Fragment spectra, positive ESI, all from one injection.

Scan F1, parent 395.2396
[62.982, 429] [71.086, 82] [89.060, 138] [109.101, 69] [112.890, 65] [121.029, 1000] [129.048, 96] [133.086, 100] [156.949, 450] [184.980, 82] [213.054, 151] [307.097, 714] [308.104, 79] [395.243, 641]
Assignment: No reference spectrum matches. No formula scored well. By mass alone: 109.101 C8H13+, 89.060 C4H9O2+, 71.086 C5H11+. Retention time: 11.8 min.

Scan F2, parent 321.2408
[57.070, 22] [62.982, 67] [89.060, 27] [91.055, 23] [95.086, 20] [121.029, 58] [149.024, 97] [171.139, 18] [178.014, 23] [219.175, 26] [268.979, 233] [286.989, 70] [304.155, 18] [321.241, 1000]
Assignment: Ion formula probably C20H33O3+. This spectrum alone may not be enough to confirm it. Retention time: 11.9 min.

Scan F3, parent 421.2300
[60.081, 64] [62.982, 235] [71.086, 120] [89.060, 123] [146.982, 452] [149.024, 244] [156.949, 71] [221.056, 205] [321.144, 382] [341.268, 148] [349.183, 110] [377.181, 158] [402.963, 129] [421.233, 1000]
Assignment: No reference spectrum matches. No formula scored well. By mass alone: 89.060 C4H9O2+, 71.086 C5H11+, 60.081 C3H10N+. Possible markers: 89.060 (polyethylene glycol unit). Retention time: 11.9 min.

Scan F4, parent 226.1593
[55.055, 58](C4H7+) [57.071, 63](C4H9+) [69.070, 63](C5H9+) [81.070, 140](C6H9+) [83.086, 178](C6H11+) [95.086, 132](C7H11+) [97.101, 82](C7H13+) [100.112, 236](C6H14N+) [107.086, 103](C8H11+) [121.101, 83](C9H13+) [163.149, 153] [180.175, 334] [181.159, 53] [226.160, 1000](C16H20N+ (precursor))
Assignment: The ion is C16H20N+. Estimated probability 1.00. Retention time: 11.9 min.

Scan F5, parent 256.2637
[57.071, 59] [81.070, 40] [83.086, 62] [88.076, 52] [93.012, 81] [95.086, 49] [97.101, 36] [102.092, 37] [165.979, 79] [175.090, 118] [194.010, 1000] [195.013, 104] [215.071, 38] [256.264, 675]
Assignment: Ion formula probably C16H34NO+. Much of the strong signal is not assigned to this ion. Retention time: 11.9 min.

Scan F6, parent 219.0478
[53.039, 52](C4H5+) [77.039, 68](C6H5+ phenyl) [95.049, 1000](C6H7O+) [105.045, 152] [141.001, 911](C6H5O2S+ loss of C6H6) [219.048, 597](C12H11O2S+ (precursor))
Assignment: Likely Diphenylsulfone, O=S(=O)(c1ccccc1)c1ccccc1 (C12H10O2S, [M+H]+). Likely class: Benzene and substituted derivatives. Estimated probability 0.90. Retention time: 11.9 min.
Chance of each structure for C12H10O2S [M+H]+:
- Diphenylsulfone, O=S(=O)(c1ccccc1)c1ccccc1 (0.90)
- other (0.10)

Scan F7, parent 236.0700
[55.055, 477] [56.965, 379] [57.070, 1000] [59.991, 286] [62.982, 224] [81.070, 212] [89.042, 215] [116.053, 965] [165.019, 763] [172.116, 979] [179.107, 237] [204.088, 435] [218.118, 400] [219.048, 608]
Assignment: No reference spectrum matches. No formula scored well. By mass alone: 81.070 C6H9+, 57.070 C4H9+, 55.055 C4H7+. Retention time: 11.8 min.

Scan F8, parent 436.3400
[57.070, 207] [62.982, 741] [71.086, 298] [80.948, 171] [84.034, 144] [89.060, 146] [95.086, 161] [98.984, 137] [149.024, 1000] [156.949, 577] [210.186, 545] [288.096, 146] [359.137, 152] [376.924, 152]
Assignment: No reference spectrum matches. No formula scored well. By mass alone: 95.086 C7H11+, 89.060 C4H9O2+, 71.086 C5H11+, 57.070 C4H9+. Retention time: 11.8 min.

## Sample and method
MS platform: Q Exactive
Run details: method: reverse phase C18, positive ESI, Q Exactive; run type: blank
Study: ABX 3D Mouse Plates 1-16
Accession: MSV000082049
